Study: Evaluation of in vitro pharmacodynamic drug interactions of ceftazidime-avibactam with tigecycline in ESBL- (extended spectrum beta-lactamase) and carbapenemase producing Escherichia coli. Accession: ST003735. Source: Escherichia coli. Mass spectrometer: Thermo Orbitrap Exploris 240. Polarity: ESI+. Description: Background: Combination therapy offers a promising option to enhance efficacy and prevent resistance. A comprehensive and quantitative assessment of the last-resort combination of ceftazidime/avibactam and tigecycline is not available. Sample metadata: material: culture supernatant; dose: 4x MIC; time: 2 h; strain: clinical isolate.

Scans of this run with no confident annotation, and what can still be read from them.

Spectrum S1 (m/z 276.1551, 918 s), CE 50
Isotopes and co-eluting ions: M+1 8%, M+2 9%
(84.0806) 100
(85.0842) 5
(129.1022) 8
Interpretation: [M+H]+ of C11H21N3O5; a weak lead is lysylglutamic acid, NCCCCC(N)C(=O)NC(CCC(=O)O)C(=O)O or something close to it. Likely class: Carboxylic acids and derivatives. (p = 0.53).
Assigned peaks: 84.0806 = C5H10N+; 129.1022 = C6H13N2O+
Ranked candidates for C11H21N3O5 [M+H]+: lysylglutamic acid, NCCCCC(N)C(=O)NC(CCC(=O)O)C(=O)O 0.53; gamma-Glutamyllysine, NCCCCC(NC(=O)CCC(N)C(=O)O)C(=O)O 0.03; other 0.44

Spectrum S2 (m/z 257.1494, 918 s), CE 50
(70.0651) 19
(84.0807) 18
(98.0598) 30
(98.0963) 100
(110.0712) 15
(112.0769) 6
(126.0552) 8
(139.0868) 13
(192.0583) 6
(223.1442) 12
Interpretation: Likely formula C12H20N2O4 ([M+H]+, ion C12H21N2O4+). Likely class: Carboxylic acids and derivatives. (p = 0.73) The spectrum may be mixed.
Assigned peaks: 70.0651 = C4H8N+; 84.0807 = C5H10N+; 98.0598 = C5H8NO+; 98.0963 = C6H12N+; 126.0552 = C6H8NO2+; 139.0868 = C7H11N2O+
Ranked candidates for C12H20N2O4 [M+H]+: CCC(C)C(NC(=O)CN1CCCC1=O)C(=O)O 0.10; CC(C)CC(NC(=O)C1CCCN1C=O)C(=O)O (in silico) 0.06; CCC(C)C(NC(=O)C1CCCN1C=O)C(=O)O (in silico) 0.05; CC(C)CC(NC(=O)CN1CCCC1=O)C(=O)O 0.03; other 0.76

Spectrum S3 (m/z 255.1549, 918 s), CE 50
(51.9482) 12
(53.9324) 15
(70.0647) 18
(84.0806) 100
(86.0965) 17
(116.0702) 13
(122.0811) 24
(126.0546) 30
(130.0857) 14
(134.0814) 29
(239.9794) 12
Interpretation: Likely formula C9H22N2O6 ([M+H]+, ion C9H23N2O6+). This scan alone may not settle the call. (p = 0.81) The spectrum may be mixed.
Assigned peaks: 70.0647 = C4H8N+; 84.0806 = C5H10N+; 86.0965 = C5H12N+; 116.0702 = C5H10NO2+; 122.0811 = C4H12NO3+; 126.0546 = C6H8NO2+; 130.0857 = C6H12NO2+; 134.0814 = C5H12NO3+
Ranked candidates for C9H22N2O6 [M+H]+: OCC(CO)(CO)NCNC(CO)(CO)CO (in silico) 0.11; OCC(CO)N(CO)CN(CO)C(CO)CO (in silico) 0.03; other 0.86

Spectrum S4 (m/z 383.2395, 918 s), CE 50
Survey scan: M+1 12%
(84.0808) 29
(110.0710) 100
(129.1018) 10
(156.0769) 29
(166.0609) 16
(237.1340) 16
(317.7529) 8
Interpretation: [M+H]+ of C17H30N6O4; a weak lead is CC(C)C(NC(=O)C(N)CCCCN)C(=O)NC(Cc1cnc[nH]1)C(=O)O or something close to it. Likely class: Polypeptides. (p = 0.59).
Assigned peaks: 84.0808 = C5H10N+; 110.0710 = C5H8N3+; 129.1018 = C6H13N2O+; 156.0769 = C6H10N3O2+; 166.0609 = C7H8N3O2+; 237.1340 = C11H17N4O2+
Ranked candidates for C17H30N6O4 [M+H]+: CC(C)C(NC(=O)C(N)CCCCN)C(=O)NC(Cc1cnc[nH]1)C(=O)O 0.59; other 0.41

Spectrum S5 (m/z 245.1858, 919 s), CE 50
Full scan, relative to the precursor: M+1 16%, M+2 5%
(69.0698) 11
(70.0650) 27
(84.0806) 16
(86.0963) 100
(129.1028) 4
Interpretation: [M+H]+ of C12H24N2O3; a weak lead is H-Leu-Ile-OH, CCC(C)C(NC(=O)C(N)CC(C)C)C(=O)O or something close to it. Likely class: Carboxylic acids and derivatives. (p = 0.57).
Assigned peaks: 69.0698 = C5H9+; 70.0650 = C4H8N+; 84.0806 = C5H10N+; 86.0963 = C5H12N+; 129.1028 = C6H13N2O+

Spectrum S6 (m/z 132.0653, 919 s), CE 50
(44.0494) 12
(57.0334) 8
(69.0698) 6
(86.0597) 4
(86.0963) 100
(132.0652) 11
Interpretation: The ion is C5H10NO3+. Much of the strong signal is not assigned to this ion. The spectrum may be mixed.

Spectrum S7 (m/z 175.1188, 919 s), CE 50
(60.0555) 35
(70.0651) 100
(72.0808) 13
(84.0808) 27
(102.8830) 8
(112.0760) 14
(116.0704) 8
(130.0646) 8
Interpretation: [M+H]+ of C6H14N4O2; best candidate, uncertain: Arginine, NC(N)=NCCCC(N)C(=O)O. Likely class: Carboxylic acids and derivatives. This scan alone may not settle the call. (p = 0.68).
Assigned peaks: 70.0651 = C4H8N+; 72.0808 = C4H10N+; 84.0808 = C5H10N+ (loss of CH5N3O2); 116.0704 = C5H10NO2+ (loss of CH5N3)
Ranked candidates for C6H14N4O2 [M+H]+: Arginine, NC(N)=NCCCC(N)C(=O)O 0.68; other 0.32

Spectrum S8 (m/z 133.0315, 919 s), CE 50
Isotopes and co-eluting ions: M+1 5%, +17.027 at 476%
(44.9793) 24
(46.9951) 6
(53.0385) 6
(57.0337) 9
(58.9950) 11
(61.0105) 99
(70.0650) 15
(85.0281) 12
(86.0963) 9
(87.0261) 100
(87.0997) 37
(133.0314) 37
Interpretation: Precursor loses CH2O2 to 87.0261, CH4S to 85.0281. Small ions: 85.0281 C4H5O2+, 57.0337 C3H5O+, 53.0385 C4H5+.
